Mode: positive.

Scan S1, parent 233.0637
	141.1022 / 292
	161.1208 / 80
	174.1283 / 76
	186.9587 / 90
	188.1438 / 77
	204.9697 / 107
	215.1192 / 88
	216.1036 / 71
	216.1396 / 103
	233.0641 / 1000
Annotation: No confident formula. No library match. It comes off at 0.6 min.

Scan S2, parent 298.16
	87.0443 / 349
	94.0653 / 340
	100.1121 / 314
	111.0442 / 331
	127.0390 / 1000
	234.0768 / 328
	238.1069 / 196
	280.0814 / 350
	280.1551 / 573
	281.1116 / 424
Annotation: Fragments with one fitting formula: 111.0442 C6H7O2+, 100.1121 C6H14N+, 94.0653 C6H8N+, 87.0443 C4H7O2+. No confident formula. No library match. It comes off at 1.2 min.

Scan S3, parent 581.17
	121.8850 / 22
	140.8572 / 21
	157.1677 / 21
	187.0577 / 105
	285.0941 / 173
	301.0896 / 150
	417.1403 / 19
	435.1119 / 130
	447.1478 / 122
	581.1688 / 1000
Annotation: No confident formula. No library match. It comes off at 1.7 min.

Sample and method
Source given for the study: environmental samples
MS platform: Q Exactive
Material: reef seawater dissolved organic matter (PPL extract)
Setting: coral reef, Moorea
Extract: solid-phase extraction (PPL)
Project: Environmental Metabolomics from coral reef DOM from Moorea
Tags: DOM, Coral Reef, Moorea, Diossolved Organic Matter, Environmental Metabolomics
